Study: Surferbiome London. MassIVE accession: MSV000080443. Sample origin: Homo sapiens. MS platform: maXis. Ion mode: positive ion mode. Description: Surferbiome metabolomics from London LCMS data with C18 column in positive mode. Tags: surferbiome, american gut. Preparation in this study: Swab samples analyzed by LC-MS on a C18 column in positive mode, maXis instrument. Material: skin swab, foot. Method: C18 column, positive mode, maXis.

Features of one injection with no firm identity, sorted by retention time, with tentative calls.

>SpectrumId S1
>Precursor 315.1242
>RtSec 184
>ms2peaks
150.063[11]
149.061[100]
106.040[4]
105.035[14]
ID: The ion is C18H19O5+. This scan alone may not settle the call.

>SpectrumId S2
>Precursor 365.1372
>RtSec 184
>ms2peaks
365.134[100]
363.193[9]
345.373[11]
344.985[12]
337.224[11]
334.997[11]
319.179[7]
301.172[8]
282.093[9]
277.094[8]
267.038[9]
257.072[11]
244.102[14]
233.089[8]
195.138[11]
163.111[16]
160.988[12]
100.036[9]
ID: Ion formula probably C20H22NaO5+. This ion alone may not settle the call.

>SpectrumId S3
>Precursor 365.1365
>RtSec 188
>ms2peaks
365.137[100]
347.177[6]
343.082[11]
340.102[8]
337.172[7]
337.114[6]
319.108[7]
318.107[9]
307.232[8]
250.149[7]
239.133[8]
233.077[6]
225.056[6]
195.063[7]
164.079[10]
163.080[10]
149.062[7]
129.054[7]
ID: The ion is C20H22NaO5+. This ion alone may not settle the call.

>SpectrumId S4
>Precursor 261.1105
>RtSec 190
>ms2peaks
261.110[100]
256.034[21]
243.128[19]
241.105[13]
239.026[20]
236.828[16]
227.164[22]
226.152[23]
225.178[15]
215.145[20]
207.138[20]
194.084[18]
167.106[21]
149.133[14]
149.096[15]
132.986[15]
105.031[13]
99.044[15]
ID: Ion formula probably C13H18NaO4+. This ion alone may not settle the call. Some main peaks are unassigned, so the spectrum may be mixed.

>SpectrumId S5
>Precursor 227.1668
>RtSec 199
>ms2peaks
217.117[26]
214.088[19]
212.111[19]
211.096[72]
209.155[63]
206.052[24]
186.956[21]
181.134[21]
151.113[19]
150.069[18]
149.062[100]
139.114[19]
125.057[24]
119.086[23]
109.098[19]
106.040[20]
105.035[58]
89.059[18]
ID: Neutral losses: H2O to 209.155. Formula: undetermined. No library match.

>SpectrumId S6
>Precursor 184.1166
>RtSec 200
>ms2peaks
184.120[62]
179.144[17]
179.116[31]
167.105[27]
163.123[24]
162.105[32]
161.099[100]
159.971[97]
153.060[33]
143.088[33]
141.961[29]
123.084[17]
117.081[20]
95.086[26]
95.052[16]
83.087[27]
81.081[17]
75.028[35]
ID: Fragments with one fitting formula: 95.086 C7H11+. Formula: undetermined. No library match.

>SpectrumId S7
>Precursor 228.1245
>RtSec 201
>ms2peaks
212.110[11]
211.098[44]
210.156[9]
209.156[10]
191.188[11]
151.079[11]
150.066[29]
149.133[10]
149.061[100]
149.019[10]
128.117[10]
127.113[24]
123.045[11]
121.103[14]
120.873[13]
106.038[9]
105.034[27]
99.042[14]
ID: Ion formula probably C11H18NO4+. This scan alone may not settle the call.

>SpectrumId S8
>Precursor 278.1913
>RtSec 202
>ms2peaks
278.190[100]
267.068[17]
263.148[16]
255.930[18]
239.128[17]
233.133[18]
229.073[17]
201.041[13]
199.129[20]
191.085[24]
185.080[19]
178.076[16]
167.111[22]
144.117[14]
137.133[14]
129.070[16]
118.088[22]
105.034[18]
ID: Ion formula probably C20H24N+. Some main peaks are unassigned, so the spectrum may be mixed.

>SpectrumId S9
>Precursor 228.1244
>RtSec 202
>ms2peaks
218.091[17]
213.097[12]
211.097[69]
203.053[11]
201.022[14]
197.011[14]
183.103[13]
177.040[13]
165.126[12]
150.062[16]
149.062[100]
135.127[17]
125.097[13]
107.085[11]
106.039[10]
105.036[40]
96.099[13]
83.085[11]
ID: Ion formula probably C11H18NO4+. This scan alone may not settle the call. Some main peaks are unassigned, so the spectrum may be mixed.

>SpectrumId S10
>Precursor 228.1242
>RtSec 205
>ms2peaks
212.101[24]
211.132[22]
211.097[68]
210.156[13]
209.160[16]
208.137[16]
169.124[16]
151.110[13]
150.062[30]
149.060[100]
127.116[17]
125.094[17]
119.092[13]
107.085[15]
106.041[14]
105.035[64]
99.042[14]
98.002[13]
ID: The ion is C11H18NO4+. This scan alone may not settle the call. Some main peaks are unassigned, so the spectrum may be mixed.

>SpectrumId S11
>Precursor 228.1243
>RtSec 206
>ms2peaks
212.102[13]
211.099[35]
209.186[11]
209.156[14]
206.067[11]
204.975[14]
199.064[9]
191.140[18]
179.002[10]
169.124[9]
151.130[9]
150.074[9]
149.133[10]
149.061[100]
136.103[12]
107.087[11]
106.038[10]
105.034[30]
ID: The ion is C11H18NO4+. This scan alone may not settle the call.

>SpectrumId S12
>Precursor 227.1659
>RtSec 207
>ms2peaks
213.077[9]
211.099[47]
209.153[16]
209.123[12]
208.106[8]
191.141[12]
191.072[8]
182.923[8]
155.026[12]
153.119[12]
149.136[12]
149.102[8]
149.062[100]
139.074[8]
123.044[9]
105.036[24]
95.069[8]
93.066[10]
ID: Ion formula probably C13H23O3+. This scan alone may not settle the call. Some main peaks are unassigned, so the spectrum may be mixed.

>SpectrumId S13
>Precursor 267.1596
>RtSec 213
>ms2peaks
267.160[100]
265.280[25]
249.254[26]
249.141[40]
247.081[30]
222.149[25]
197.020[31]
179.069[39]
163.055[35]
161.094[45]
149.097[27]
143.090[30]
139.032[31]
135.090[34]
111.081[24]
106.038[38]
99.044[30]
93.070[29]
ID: Ion formula probably C15H23O4+. Some main peaks are unassigned, so the spectrum may be mixed.

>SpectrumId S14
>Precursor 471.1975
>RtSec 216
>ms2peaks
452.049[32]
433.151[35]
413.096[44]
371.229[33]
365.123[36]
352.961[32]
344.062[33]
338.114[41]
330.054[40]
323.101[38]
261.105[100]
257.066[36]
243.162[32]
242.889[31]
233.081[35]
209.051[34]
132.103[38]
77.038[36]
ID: Ion formula probably C24H32NaO8+. This scan alone may not settle the call. Some main peaks are unassigned, so the spectrum may be mixed.

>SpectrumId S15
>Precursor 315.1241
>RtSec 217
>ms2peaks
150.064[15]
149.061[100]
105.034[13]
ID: The ion is C18H19O5+. This scan alone may not settle the call. Some main peaks are unassigned, so the spectrum may be mixed.
